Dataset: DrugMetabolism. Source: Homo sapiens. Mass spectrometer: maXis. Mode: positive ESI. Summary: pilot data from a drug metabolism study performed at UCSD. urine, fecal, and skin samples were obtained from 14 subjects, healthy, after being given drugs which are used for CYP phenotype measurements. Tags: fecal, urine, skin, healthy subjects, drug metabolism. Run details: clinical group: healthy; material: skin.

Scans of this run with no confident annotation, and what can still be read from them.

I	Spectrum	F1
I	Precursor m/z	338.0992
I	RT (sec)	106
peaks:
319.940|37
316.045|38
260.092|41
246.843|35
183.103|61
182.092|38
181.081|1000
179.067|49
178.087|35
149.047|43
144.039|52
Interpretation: Tentative formulas, best first: C14H16N3O7+ 0.16; C17H17NNaO5+ 0.12. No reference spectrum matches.

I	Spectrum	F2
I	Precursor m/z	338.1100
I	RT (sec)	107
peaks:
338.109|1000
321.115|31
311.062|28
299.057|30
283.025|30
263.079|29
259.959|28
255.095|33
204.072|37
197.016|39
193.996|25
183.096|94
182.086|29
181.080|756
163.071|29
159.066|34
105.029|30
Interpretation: Formula: undetermined. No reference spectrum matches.

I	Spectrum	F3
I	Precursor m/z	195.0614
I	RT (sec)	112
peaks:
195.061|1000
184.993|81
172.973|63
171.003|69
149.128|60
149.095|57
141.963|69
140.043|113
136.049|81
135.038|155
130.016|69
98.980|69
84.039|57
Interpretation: Best ion formula, uncertain: C8H12NaO4+. This scan alone may not settle the call.

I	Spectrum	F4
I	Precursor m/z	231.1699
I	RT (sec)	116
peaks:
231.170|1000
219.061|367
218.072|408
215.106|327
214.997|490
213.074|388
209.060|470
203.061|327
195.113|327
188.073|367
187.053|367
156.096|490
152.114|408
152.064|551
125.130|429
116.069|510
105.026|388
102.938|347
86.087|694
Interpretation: Best ion formula, uncertain: C11H23N2O3+. This scan alone may not settle the call. Much of the strong signal is not assigned to this ion.

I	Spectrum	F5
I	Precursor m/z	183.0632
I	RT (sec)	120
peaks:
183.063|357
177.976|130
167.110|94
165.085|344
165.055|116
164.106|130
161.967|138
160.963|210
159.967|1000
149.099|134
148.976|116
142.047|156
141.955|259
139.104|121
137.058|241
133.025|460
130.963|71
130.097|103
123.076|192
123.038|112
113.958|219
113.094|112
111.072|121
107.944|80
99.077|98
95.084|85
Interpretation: Best ion formula, uncertain: C9H11O4+. This scan alone may not settle the call. Much of the strong signal is not assigned to this ion.

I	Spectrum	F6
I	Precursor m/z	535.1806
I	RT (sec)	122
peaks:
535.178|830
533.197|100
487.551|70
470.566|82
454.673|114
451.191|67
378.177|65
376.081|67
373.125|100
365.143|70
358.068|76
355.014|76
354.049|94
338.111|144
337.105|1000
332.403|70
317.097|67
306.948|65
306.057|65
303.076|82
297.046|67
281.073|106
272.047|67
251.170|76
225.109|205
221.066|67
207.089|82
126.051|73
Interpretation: Best ion formula, uncertain: C25H26F3N4O6+. This scan alone may not settle the call.
Peak assignments: 535.178 C25H26F3N4O6+ precursor; 355.014 C14H6F3N2O6+

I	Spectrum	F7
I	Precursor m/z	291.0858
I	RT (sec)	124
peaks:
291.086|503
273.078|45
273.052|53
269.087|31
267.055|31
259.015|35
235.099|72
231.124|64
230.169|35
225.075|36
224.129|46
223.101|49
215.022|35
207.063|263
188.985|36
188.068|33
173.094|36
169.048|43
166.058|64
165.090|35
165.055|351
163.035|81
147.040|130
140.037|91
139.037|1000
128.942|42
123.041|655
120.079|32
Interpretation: Ion formula C15H15O6+; adduct and structure open. This scan alone may not settle the call.
Chance of each structure for C15H14O6 [M+H]+: epicatechin, Oc1cc(O)c2c(c1)OC(c1ccc(O)c(O)c1)C(O)C2, p=32%; 3`,4,4`,5,7-Pentahydroxyflavan, Oc1cc(O)c2c(c1)OC(c1ccc(O)c(O)c1)CC2O, p=4%; other, p=64%
Peak assignments: 291.086 C15H15O6+ precursor; 207.063 C11H11O4+ (C4H4O2 lost); 169.048 C8H9O4+; 165.055 C9H9O3+; 139.037 C7H7O3+

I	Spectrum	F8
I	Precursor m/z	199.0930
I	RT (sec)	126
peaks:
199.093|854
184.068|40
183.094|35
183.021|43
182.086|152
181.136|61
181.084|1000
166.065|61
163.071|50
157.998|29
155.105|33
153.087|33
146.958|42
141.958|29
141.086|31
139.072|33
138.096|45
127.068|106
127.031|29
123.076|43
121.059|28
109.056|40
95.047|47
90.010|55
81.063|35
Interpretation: Formula: undetermined. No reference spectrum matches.

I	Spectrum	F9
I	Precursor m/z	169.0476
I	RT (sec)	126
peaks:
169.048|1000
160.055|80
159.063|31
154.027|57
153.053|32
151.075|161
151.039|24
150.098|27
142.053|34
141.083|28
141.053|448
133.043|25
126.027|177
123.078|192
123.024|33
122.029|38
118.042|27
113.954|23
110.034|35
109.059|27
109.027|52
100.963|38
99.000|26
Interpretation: Ion formula C8H9O4+; adduct and structure open. This scan alone may not settle the call.

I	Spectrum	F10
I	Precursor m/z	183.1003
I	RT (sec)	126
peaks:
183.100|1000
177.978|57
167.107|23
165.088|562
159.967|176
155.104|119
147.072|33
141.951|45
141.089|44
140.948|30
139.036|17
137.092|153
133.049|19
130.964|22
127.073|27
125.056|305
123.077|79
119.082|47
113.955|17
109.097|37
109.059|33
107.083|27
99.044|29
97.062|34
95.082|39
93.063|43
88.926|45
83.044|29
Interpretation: Best ion formula, uncertain: C10H15O3+.

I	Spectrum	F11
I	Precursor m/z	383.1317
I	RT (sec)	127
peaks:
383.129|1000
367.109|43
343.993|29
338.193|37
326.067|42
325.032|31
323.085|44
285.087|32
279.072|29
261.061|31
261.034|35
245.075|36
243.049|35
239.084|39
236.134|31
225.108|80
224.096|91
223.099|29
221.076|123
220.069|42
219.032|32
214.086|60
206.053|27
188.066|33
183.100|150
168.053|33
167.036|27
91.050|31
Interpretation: Best ion formula, uncertain: C16H24NaO9+. Another ion of the same compound would help confirm this.

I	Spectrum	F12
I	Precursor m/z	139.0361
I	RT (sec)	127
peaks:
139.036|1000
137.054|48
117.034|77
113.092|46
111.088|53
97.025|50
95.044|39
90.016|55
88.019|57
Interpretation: Best ion formula, uncertain: C5H8NaO3+. This scan alone may not settle the call.

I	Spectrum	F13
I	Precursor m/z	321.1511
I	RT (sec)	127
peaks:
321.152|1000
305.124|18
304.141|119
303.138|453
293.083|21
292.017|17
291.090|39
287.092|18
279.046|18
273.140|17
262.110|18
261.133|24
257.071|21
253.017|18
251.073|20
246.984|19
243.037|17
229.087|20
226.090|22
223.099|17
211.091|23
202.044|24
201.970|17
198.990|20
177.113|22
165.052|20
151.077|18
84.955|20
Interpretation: Neutral losses: H2O to 303.138. Formula: undetermined. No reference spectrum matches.

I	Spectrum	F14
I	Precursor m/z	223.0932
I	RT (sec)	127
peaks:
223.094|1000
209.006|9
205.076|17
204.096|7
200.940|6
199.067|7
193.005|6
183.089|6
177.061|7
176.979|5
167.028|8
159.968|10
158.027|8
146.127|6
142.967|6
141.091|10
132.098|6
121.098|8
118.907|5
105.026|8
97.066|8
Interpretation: Best ion formula, uncertain: C10H16NaO4+. This scan alone may not settle the call.

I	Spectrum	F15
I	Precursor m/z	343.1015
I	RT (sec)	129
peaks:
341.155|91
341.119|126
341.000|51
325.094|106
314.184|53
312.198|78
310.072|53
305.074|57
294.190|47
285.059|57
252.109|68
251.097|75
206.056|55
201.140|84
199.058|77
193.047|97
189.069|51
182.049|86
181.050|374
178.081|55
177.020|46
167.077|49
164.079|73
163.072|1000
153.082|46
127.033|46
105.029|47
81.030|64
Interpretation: Ion formula C15H19O9+; adduct and structure open. This scan alone may not settle the call. Much of the strong signal is not assigned to this ion.

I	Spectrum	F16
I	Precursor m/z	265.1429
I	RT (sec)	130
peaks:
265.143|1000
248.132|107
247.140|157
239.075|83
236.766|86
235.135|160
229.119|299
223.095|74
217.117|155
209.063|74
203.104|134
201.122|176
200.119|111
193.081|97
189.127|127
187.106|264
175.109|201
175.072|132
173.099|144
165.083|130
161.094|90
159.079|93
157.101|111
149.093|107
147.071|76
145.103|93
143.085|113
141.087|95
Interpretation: Ion formula C15H21O4+; adduct and structure open.

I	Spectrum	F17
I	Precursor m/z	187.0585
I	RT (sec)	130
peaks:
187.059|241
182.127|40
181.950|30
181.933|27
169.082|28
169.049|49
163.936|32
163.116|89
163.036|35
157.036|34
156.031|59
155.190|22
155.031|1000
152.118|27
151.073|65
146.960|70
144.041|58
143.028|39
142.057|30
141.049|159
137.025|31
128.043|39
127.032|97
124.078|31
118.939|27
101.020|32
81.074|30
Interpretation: Ion formula C8H11O5+; adduct and structure open. This scan alone may not settle the call. Much of the strong signal is not assigned to this ion.

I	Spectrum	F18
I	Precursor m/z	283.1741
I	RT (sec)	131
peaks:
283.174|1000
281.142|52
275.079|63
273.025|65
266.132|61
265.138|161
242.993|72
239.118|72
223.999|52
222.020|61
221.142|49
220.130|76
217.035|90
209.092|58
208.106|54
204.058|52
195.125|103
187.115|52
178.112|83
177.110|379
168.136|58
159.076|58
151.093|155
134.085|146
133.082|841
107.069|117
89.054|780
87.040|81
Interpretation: Best ion formula, uncertain: C12H27O7+.

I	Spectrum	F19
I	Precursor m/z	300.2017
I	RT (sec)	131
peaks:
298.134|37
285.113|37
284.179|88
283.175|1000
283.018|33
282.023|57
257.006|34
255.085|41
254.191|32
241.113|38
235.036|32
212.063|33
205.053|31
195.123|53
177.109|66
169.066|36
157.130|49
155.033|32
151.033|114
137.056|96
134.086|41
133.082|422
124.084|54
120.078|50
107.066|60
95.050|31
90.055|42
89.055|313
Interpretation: Best ion formula, uncertain: C12H30NO7+. Another ion of the same compound would help confirm this.
Peak assignments: 283.175 C12H27O7+ (NH3 lost); 195.123 C8H19O5+
